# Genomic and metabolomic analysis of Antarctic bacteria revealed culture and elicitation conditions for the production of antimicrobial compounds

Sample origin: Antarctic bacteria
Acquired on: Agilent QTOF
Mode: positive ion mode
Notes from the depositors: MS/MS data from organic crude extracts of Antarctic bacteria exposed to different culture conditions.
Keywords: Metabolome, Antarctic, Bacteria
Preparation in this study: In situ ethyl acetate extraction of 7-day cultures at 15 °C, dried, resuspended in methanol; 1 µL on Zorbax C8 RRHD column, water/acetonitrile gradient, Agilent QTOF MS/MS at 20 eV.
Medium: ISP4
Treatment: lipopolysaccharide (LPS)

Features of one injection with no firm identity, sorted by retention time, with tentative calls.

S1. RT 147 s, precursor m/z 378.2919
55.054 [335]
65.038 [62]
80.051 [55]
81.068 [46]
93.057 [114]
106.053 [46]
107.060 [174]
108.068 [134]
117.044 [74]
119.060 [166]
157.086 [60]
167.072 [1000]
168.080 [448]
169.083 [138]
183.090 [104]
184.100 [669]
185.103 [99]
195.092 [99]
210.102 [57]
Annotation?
Small ions: 80.051 C5H6N+, 55.054 C4H7+. Formula: undetermined. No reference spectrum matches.

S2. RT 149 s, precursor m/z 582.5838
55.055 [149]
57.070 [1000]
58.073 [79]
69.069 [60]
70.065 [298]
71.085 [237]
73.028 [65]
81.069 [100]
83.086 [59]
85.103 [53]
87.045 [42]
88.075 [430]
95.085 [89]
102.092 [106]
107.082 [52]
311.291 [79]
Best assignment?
Small ions: 102.092 C5H12NO+, 95.085 C7H11+, 88.075 C4H10NO+, 83.086 C6H11+, 73.028 C3H5O2+, 71.085 C5H11+, 70.065 C4H8N+, 69.069 C5H9+, 57.070 C4H9+, 55.055 C4H7+. Often a marker: 70.065 (proline immonium); isomers are possible. Formula candidates: C37H76NO3+ 0.45. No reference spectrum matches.

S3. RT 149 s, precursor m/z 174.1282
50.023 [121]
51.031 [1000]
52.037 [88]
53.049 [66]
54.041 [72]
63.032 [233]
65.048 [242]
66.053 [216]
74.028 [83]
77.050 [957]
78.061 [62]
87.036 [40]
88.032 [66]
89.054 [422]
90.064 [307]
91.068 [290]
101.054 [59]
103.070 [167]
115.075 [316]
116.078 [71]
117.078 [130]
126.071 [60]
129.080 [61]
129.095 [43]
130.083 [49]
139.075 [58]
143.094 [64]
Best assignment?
Ion formula C12H16N+; adduct and structure open. This scan alone may not settle the call. Some main peaks are unassigned, so the spectrum may be mixed.

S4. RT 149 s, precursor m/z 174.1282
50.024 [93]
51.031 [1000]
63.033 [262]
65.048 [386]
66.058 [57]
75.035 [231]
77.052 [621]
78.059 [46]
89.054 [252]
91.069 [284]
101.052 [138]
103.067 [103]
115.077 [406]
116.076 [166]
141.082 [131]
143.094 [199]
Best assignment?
Ion formula C12H16N+; adduct and structure open. This scan alone may not settle the call. Some main peaks are unassigned, so the spectrum may be mixed.

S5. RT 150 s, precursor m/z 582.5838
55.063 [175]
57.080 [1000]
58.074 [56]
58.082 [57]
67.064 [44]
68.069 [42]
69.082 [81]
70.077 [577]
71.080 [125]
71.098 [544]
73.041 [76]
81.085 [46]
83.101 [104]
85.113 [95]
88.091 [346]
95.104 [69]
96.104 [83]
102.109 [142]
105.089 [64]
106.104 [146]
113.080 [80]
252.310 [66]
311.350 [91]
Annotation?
Small ions: 105.089 C5H13O2+, 73.041 C2H5N2O+. Formula: undetermined. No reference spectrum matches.

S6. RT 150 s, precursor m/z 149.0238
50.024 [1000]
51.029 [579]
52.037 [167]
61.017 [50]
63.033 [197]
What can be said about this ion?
Tentative composition C8H5O3+. This scan alone may not settle the call. Some main peaks are unassigned, so the spectrum may be mixed.

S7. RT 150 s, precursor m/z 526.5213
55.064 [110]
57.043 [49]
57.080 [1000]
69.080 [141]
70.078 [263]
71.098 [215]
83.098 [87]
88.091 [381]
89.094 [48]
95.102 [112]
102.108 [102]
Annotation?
Tentative composition C33H68NO3+. This scan alone may not settle the call. Some main peaks are unassigned, so the spectrum may be mixed.

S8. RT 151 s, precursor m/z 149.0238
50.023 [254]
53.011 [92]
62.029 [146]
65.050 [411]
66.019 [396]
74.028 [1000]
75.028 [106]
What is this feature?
Tentative composition C8H5O3+. Some main peaks are unassigned, so the spectrum may be mixed.
